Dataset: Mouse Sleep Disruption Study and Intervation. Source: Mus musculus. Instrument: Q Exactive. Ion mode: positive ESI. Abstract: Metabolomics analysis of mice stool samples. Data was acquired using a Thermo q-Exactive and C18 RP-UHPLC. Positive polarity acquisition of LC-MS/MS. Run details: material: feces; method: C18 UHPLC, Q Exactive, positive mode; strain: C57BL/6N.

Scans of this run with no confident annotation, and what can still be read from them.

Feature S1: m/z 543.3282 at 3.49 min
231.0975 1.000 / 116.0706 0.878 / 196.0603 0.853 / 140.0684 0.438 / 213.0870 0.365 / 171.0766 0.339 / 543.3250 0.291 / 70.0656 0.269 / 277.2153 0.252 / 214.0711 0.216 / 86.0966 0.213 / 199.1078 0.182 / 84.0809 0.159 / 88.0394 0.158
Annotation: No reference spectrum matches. No confident formula. Low-mass fragments fit 171.0766 C7H11N2O3+, 116.0706 C5H10NO2+, 88.0394 C3H6NO2+, 86.0966 C5H12N+, 84.0809 C5H10N+, 70.0656 C4H8N+.

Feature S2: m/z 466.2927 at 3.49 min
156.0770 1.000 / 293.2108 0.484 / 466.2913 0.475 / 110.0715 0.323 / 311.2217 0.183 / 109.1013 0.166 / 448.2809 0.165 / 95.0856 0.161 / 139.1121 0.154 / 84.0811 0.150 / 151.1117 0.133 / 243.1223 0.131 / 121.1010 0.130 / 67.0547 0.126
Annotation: Best ion formula, uncertain: C24H40N3O6+.
Peaks: m/z 466.2913 C24H40N3O6+ (precursor); m/z 448.2809 C24H38N3O5+ loss of H2O; m/z 311.2217 C18H31O4+; m/z 293.2108 C18H29O3+; m/z 243.1223 C12H19O5+; m/z 156.0770 C6H10N3O2+; m/z 151.1117 C10H15O+; m/z 139.1121 C9H15O+; m/z 110.0715 C5H8N3+; m/z 109.1013 C8H13+; m/z 95.0856 C7H11+; m/z 84.0811 C5H10N+; m/z 67.0547 C5H7+

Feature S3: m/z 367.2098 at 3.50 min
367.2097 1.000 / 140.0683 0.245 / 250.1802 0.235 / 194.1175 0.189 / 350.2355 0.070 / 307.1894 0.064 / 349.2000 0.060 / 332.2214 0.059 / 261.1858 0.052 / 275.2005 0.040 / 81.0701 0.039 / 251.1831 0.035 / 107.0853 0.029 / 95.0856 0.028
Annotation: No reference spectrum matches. No confident formula. Losses from the precursor: H2O to 349.2000, C2H4O2 to 307.1894. Low-mass fragments fit 107.0853 C8H11+, 95.0856 C7H11+, 81.0701 C6H9+.

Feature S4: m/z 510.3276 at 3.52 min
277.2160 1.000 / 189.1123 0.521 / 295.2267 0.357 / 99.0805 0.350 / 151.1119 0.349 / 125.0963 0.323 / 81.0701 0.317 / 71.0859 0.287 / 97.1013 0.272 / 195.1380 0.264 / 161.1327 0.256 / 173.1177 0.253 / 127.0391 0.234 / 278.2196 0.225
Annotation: C24H48NO10+; most likely C24H44O10 as [M+NH4]+. No structure assigned.
Peaks: m/z 277.2160 C18H29O2+; m/z 195.1380 C12H19O2+; m/z 189.1123 C9H17O4+; m/z 173.1177 C9H17O3+; m/z 161.1327 C12H17+; m/z 151.1119 C10H15O+; m/z 127.0391 C6H7O3+; m/z 125.0963 C8H13O+; m/z 99.0805 C6H11O+; m/z 97.1013 C7H13+; m/z 81.0701 C6H9+; m/z 71.0859 C5H11+

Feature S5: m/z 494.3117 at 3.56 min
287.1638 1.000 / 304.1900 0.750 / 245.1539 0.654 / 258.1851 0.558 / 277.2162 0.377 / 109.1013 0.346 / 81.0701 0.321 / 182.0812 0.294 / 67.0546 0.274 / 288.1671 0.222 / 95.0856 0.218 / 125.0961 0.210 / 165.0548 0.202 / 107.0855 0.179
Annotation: C27H44NO7+; most likely C27H43NO7 as [M+H]+. No structure assigned.
Peaks: m/z 304.1900 C18H26NO3+; m/z 287.1638 C18H23O3+; m/z 277.2162 C18H29O2+; m/z 258.1851 C17H24NO+; m/z 245.1539 C16H21O2+; m/z 182.0812 C9H12NO3+; m/z 165.0548 C9H9O3+; m/z 125.0961 C8H13O+; m/z 109.1013 C8H13+; m/z 107.0855 C8H11+; m/z 95.0856 C7H11+; m/z 81.0701 C6H9+; m/z 67.0546 C5H7+

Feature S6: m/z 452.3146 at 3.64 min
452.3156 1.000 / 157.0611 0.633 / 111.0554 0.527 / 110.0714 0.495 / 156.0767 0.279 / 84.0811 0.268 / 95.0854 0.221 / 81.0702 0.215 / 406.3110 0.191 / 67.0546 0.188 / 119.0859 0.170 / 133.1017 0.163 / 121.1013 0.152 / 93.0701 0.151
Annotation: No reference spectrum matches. No confident formula. Losses from the precursor: CH2O2 to 406.3110. Low-mass fragments fit 157.0611 C6H9N2O3+, 156.0767 C6H10N3O2+, 119.0859 C9H11+, 111.0554 C5H7N2O+, 95.0854 C7H11+, 93.0701 C7H9+, 84.0811 C5H10N+, 81.0702 C6H9+, 67.0546 C5H7+.

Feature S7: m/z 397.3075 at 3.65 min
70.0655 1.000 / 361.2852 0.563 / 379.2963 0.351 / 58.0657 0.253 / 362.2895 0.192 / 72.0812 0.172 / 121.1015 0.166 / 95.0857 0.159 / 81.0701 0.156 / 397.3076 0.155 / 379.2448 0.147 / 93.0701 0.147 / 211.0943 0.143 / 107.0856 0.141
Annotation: C22H41N2O4+; most likely C22H40N2O4 as [M+H]+. No structure assigned.
Peaks: m/z 397.3076 C22H41N2O4+ (precursor); m/z 379.2963 C22H39N2O3+ loss of H2O; m/z 361.2852 C22H37N2O2+ loss of 2 H2O; m/z 107.0856 C8H11+; m/z 95.0857 C7H11+; m/z 93.0701 C7H9+; m/z 81.0701 C6H9+; m/z 72.0812 C4H10N+; m/z 70.0655 C4H8N+; m/z 58.0657 C3H8N+

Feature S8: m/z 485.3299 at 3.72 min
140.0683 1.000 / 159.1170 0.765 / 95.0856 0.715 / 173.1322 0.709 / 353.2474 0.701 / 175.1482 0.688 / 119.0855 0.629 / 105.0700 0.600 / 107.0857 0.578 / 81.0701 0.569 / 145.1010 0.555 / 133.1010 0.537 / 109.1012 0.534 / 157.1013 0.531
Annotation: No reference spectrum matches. No confident formula. Low-mass fragments fit 173.1322 C13H17+, 159.1170 C12H15+, 157.1013 C12H13+, 145.1010 C11H13+, 119.0855 C9H11+, 109.1012 C8H13+, 107.0857 C8H11+, 105.0700 C8H9+, 95.0856 C7H11+, 81.0701 C6H9+.

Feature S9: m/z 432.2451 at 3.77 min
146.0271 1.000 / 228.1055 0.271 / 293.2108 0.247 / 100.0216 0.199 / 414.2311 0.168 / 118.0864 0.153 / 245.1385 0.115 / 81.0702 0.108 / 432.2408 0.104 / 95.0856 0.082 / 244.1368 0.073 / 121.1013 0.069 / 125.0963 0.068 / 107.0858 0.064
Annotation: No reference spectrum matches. No confident formula. Low-mass fragments fit 125.0963 C8H13O+, 118.0864 C5H12NO2+, 107.0858 C8H11+, 95.0856 C7H11+, 81.0702 C6H9+.

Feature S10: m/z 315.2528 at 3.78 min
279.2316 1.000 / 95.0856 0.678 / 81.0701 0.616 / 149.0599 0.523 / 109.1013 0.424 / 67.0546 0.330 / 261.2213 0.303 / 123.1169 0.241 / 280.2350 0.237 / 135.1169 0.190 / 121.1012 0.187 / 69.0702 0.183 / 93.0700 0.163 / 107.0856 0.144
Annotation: Tentatively the lipid FA 18:1;O2 (C18H34O4, [M+H]+).
Peaks: m/z 279.2316 C18H31O2+ loss of 2 H2O; m/z 261.2213 C18H29O+ loss of 3 H2O; m/z 135.1169 C10H15+; m/z 123.1169 C9H15+; m/z 109.1013 C8H13+; m/z 107.0856 C8H11+; m/z 95.0856 C7H11+; m/z 93.0700 C7H9+; m/z 81.0701 C6H9+; m/z 69.0702 C5H9+; m/z 67.0546 C5H7+

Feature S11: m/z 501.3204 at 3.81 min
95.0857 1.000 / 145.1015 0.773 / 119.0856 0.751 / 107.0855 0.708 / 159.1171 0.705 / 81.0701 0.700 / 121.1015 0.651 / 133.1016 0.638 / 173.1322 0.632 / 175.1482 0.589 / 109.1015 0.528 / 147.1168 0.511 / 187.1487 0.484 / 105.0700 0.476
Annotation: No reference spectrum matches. No confident formula. Low-mass fragments fit 173.1322 C13H17+, 159.1171 C12H15+, 147.1168 C11H15+, 145.1015 C11H13+, 119.0856 C9H11+, 109.1015 C8H13+, 107.0855 C8H11+, 105.0700 C8H9+, 95.0857 C7H11+, 81.0701 C6H9+.

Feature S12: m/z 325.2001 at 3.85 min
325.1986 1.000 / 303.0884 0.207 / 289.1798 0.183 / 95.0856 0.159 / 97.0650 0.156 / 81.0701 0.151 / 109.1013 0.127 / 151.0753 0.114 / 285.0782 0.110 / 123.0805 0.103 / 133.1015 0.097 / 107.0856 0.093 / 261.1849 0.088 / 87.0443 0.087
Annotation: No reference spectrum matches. No confident formula. Losses from the precursor: 2 H2O to 289.1798, CH2O2 + H2O to 261.1849. Low-mass fragments fit 109.1013 C8H13+, 107.0856 C8H11+, 97.0650 C6H9O+, 95.0856 C7H11+, 87.0443 C4H7O2+, 81.0701 C6H9+.

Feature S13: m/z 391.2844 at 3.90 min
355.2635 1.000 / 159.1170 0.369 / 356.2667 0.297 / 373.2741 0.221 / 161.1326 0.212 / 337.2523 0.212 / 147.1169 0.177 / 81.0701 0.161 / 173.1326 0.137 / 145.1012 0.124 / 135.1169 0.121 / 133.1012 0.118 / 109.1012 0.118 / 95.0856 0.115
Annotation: Likely cholic acid, CC(CCC(=O)O)C1CCC2C3C(O)CC4CC(O)CCC4(C)C3CC(O)C12C or a close isomer (C24H40O5, [M+H-H2O]+). Likely class: Steroids and steroid derivatives.
Peaks: m/z 373.2741 C24H37O3+ loss of H2O; m/z 355.2635 C24H35O2+ loss of 2 H2O; m/z 337.2523 C24H33O+ loss of 3 H2O; m/z 173.1326 C13H17+; m/z 161.1326 C12H17+; m/z 159.1170 C12H15+; m/z 147.1169 C11H15+; m/z 145.1012 C11H13+; m/z 135.1169 C10H15+; m/z 109.1012 C8H13+; m/z 95.0856 C7H11+; m/z 81.0701 C6H9+
Structure candidates, most likely first: cholic acid, CC(CCC(=O)O)C1CCC2C3C(O)CC4CC(O)CCC4(C)C3CC(O)C12C as [M+H-H2O]+, p=0.35; CC(CCC(=O)O)C1CCC2C3CCC4CC(O)CCC4(C)C34OC4CC12C as [M+H]+, p=0.04; 3beta-Hydroxy-11-oxo-5beta-cholan-24-oic Acid, CC(CCC(=O)O)C1CCC2C3CCC4CC(O)CCC4(C)C3C(=O)CC12C as [M+H]+, p=0.04; CC(CCC(=O)O)C1CCC2C3C(O)CC4CC(O)CCC4(C)C3C(O)CC12C as [M+H-H2O]+, p=0.04; 3alpha,12alpha,15alpha-Trihydroxy-5beta-cholan-24-oic Acid, CC(CCC(=O)O)C1CC(O)C2C3CCC4CC(O)CCC4(C)C3CC(O)C12C as [M+H-H2O]+, p=0.04; not listed, p=0.49

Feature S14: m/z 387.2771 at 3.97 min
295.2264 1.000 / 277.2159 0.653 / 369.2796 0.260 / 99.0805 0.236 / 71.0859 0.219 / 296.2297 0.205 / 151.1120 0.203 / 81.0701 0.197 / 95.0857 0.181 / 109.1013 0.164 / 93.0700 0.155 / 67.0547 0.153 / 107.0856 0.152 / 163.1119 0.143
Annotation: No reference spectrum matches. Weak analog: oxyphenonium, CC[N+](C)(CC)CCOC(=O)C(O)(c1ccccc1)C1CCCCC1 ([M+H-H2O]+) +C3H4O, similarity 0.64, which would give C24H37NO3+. No confident formula. Low-mass fragments fit 163.1119 C11H15O+, 151.1120 C10H15O+, 109.1013 C8H13+, 107.0856 C8H11+, 99.0805 C6H11O+, 95.0857 C7H11+, 93.0700 C7H9+, 81.0701 C6H9+, 71.0859 C5H11+, 67.0547 C5H7+.

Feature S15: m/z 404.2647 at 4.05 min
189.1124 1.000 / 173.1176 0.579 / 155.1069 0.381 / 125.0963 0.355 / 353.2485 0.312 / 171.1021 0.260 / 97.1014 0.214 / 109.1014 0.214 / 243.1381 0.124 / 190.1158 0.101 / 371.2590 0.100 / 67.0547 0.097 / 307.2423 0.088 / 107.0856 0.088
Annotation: C20H38NO7+; most likely C20H34O7 as [M+NH4]+. No structure assigned. This scan alone may not settle the call.
Peaks: m/z 189.1124 C9H17O4+; m/z 173.1176 C9H17O3+; m/z 171.1021 C9H15O3+; m/z 155.1069 C9H15O2+; m/z 125.0963 C8H13O+; m/z 109.1014 C8H13+; m/z 107.0856 C8H11+; m/z 97.1014 C7H13+; m/z 67.0547 C5H7+

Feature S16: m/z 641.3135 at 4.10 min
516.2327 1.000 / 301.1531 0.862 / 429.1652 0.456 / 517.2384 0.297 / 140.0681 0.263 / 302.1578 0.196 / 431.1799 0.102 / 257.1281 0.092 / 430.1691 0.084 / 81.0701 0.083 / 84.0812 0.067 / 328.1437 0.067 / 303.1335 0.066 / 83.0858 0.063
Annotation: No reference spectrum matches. No confident formula. Low-mass fragments fit 84.0812 C5H10N+, 83.0858 C6H11+, 81.0701 C6H9+.

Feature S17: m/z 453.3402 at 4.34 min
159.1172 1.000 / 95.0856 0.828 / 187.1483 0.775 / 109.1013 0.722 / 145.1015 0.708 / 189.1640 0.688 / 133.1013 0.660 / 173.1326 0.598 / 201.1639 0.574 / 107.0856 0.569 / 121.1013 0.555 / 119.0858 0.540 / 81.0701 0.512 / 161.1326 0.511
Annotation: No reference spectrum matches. Ranked ion formulas (unconfirmed): C27H49O3S+ (score 0.56, explains 100%); C23H49O8+ (score 0.43, explains 100%). If C27H49O3S+: fragment formulas: 201.1639 C15H21+, 189.1640 C14H21+, 187.1483 C14H19+, 173.1326 C13H17+, 161.1326 C12H17+, 159.1172 C12H15+, 145.1015 C11H13+, 119.0858 C9H11+, 109.1013 C8H13+, 107.0856 C8H11+, 95.0856 C7H11+, 81.0701 C6H9+.

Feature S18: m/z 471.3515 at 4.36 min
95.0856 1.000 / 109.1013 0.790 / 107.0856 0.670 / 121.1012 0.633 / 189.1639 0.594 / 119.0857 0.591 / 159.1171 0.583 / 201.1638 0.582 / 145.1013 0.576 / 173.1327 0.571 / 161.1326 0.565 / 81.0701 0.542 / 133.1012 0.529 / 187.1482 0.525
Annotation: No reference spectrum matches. Ranked ion formulas (unconfirmed): C27H51O4S+ (score 0.28, explains 100%). Low-mass fragments fit 173.1327 C13H17+, 161.1326 C12H17+, 159.1171 C12H15+, 145.1013 C11H13+, 119.0857 C9H11+, 109.1013 C8H13+, 107.0856 C8H11+, 95.0856 C7H11+, 81.0701 C6H9+.

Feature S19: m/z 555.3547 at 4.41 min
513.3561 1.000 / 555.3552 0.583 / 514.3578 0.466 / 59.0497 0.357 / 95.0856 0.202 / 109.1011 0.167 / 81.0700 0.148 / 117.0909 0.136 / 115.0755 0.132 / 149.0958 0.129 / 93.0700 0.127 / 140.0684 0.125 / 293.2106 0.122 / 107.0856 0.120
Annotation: C30H51O9+; most likely C30H50O9 as [M+H]+. No structure assigned. This scan alone may not settle the call.
Peaks: m/z 555.3552 C30H51O9+ (precursor); m/z 293.2106 C18H29O3+; m/z 149.0958 C10H13O+; m/z 117.0909 C6H13O2+; m/z 115.0755 C6H11O2+; m/z 109.1011 C8H13+; m/z 107.0856 C8H11+; m/z 95.0856 C7H11+; m/z 93.0700 C7H9+; m/z 81.0700 C6H9+; m/z 59.0497 C3H7O+

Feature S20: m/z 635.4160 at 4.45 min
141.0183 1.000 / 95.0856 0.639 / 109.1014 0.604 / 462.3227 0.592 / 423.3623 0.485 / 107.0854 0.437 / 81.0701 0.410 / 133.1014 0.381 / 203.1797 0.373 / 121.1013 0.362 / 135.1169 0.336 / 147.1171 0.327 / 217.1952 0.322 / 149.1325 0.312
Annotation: C36H59O9+; most likely C36H58O9 as [M+H]+. No structure assigned.
Peaks: m/z 423.3623 C30H47O+; m/z 217.1952 C16H25+; m/z 203.1797 C15H23+; m/z 149.1325 C11H17+; m/z 147.1171 C11H15+; m/z 141.0183 C6H5O4+; m/z 135.1169 C10H15+; m/z 109.1014 C8H13+; m/z 107.0854 C8H11+; m/z 95.0856 C7H11+; m/z 81.0701 C6H9+
Structure candidates for C36H58O9 [M+H]+, most likely first: soyasapogenol B 3-O-beta-glucuronide, CC1(C)CC(O)C2(C)CCC3(C)C(=CCC4C5(C)CCC(OC6OC(C(=O)O)C(O)C(O)C6O)C(C)(CO)C5CCC43C)C2C1, p=0.17; not listed, p=0.83

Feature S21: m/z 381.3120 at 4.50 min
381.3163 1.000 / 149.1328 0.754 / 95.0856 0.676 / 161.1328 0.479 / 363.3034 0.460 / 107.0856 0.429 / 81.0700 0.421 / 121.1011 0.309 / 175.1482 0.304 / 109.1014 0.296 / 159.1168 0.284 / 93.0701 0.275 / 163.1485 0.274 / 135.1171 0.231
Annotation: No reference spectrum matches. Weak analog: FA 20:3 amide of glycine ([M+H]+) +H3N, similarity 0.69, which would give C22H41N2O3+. Ranked ion formulas (unconfirmed): C22H41N2O3+ (score 0.74, explains 94%). If right, neutral C22H40N2O3, [M+H]+. If C22H41N2O3+: fragments: 175.1482 C13H19+, 163.1485 C12H19+, 161.1328 C12H17+, 159.1168 C12H15+, 149.1328 C11H17+, 135.1171 C10H15+, 109.1014 C8H13+, 107.0856 C8H11+, 95.0856 C7H11+, 93.0701 C7H9+, 81.0700 C6H9+.

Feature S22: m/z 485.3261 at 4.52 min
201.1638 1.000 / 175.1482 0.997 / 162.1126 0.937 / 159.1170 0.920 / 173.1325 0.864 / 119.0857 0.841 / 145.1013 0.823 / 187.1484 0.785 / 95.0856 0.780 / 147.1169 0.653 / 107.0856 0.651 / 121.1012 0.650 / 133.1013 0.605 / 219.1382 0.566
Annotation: C30H45O5+; most likely C30H44O5 as [M+H]+. No structure assigned.
Peaks: m/z 219.1382 C14H19O2+; m/z 201.1638 C15H21+; m/z 187.1484 C14H19+; m/z 175.1482 C13H19+; m/z 173.1325 C13H17+; m/z 159.1170 C12H15+; m/z 147.1169 C11H15+; m/z 145.1013 C11H13+; m/z 119.0857 C9H11+; m/z 107.0856 C8H11+; m/z 95.0856 C7H11+

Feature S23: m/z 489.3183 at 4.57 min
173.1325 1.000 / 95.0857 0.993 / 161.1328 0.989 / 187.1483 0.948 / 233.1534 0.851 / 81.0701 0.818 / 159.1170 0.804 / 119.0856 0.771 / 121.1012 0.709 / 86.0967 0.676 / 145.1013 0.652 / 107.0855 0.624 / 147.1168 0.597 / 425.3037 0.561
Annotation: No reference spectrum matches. Ranked ion formulas (unconfirmed): C24H45N2O8+ (score 0.17, explains 96%). Losses from the precursor: CH2O2 + H2O to 425.3037. Low-mass fragments fit 173.1325 C13H17+, 161.1328 C12H17+, 159.1170 C12H15+, 147.1168 C11H15+, 145.1013 C11H13+, 119.0856 C9H11+, 107.0855 C8H11+, 95.0857 C7H11+, 86.0967 C5H12N+, 81.0701 C6H9+.

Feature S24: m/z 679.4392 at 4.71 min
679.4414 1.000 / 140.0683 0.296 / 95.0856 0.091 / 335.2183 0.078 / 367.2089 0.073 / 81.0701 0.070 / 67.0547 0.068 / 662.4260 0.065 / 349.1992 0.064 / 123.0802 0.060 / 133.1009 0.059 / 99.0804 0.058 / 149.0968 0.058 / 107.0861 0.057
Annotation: Best ion formula, uncertain: C36H64NaO10+. This ion alone may not settle the call.
Peaks: m/z 679.4414 C36H64NaO10+ (precursor); m/z 367.2089 C18H32NaO6+; m/z 349.1992 C18H30NaO5+; m/z 335.2183 C18H32NaO4+; m/z 149.0968 C10H13O+; m/z 123.0802 C8H11O+; m/z 107.0861 C8H11+; m/z 99.0804 C6H11O+; m/z 95.0856 C7H11+; m/z 81.0701 C6H9+; m/z 67.0547 C5H7+

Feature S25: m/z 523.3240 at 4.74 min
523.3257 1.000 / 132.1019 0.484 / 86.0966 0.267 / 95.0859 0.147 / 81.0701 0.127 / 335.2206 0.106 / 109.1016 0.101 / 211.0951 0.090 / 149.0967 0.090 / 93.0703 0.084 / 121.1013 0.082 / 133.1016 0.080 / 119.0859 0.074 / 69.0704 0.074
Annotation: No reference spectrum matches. No confident formula. Low-mass fragments fit 149.0967 C10H13O+, 119.0859 C9H11+, 109.1016 C8H13+, 95.0859 C7H11+, 93.0703 C7H9+, 86.0966 C5H12N+, 81.0701 C6H9+, 69.0704 C5H9+.

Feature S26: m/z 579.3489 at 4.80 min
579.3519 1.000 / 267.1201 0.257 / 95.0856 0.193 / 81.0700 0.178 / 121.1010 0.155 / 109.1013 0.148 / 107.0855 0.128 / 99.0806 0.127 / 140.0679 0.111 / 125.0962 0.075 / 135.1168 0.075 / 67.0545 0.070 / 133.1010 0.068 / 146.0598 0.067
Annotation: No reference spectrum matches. No confident formula. Low-mass fragments fit 135.1168 C10H15+, 125.0962 C8H13O+, 109.1013 C8H13+, 107.0855 C8H11+, 99.0806 C6H11O+, 95.0856 C7H11+, 81.0700 C6H9+, 67.0545 C5H7+.

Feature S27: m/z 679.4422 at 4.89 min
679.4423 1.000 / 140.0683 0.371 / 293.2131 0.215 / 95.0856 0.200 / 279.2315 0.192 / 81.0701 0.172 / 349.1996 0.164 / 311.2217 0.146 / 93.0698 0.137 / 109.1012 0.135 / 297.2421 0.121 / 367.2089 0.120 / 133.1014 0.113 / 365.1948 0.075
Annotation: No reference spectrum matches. No confident formula. Low-mass fragments fit 109.1012 C8H13+, 95.0856 C7H11+, 93.0698 C7H9+, 81.0701 C6H9+.

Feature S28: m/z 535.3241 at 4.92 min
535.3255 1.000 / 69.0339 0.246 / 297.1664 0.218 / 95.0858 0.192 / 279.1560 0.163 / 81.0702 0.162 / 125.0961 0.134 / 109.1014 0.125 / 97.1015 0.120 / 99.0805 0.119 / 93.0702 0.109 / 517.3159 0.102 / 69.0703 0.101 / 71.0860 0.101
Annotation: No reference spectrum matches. No confident formula. Low-mass fragments fit 109.1014 C8H13+, 99.0805 C6H11O+, 97.1015 C7H13+, 95.0858 C7H11+, 93.0702 C7H9+, 81.0702 C6H9+, 71.0860 C5H11+, 69.0703 C5H9+, 69.0339 C4H5O+.

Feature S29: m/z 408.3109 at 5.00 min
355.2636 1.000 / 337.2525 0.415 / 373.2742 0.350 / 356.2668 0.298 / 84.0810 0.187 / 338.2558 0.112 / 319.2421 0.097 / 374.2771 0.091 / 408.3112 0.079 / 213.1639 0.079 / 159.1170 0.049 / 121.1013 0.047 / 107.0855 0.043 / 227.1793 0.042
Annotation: Tentatively 7alpha-hydroxy-3-oxo-5beta-cholan-24-oate, CC(CCC(=O)O)C1CCC2C3C(O)CC4CC(=O)CCC4(C)C3CCC12C or a related isomer (C24H38O4, [M+NH4]+).
Peaks: m/z 408.3112 C24H42NO4+ (precursor); m/z 373.2742 C24H37O3+ loss of H2O + NH3; m/z 355.2636 C24H35O2+ loss of 2 H2O + NH3; m/z 337.2525 C24H33O+ loss of H9NO3; m/z 319.2421 C24H31+ loss of H11NO4; m/z 213.1639 C16H21+; m/z 159.1170 C12H15+; m/z 107.0855 C8H11+
Structure candidates for C24H38O4 [M+NH4]+, most likely first: 7alpha-hydroxy-3-oxo-5beta-cholan-24-oate, CC(CCC(=O)O)C1CCC2C3C(O)CC4CC(=O)CCC4(C)C3CCC12C, p=0.41; 12alpha-hydroxy-3-oxo-5beta-cholan-24-oate, CC(CCC(=O)O)C1CCC2C3CCC4CC(=O)CCC4(C)C3CC(O)C12C, p=0.24; 3beta-Hydroxy-11-oxo-5beta-cholan-24-oic Acid, CC(CCC(=O)O)C1CCC2C3CCC4CC(O)CCC4(C)C3C(=O)CC12C, p=0.06; CC(CCC(=O)O)C1CCC2C3CC(=O)C4CC(O)CCC4(C)C3CCC12C, p=0.05; not listed, p=0.24

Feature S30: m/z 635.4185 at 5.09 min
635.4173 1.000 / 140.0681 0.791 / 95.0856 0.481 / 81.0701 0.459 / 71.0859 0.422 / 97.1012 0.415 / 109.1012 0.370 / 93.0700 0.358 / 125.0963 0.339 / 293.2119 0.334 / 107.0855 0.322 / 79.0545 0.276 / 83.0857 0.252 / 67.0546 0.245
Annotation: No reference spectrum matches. No confident formula. Low-mass fragments fit 125.0963 C8H13O+, 109.1012 C8H13+, 107.0855 C8H11+, 97.1012 C7H13+, 95.0856 C7H11+, 93.0700 C7H9+, 83.0857 C6H11+, 81.0701 C6H9+, 79.0545 C6H7+, 71.0859 C5H11+, 67.0546 C5H7+.
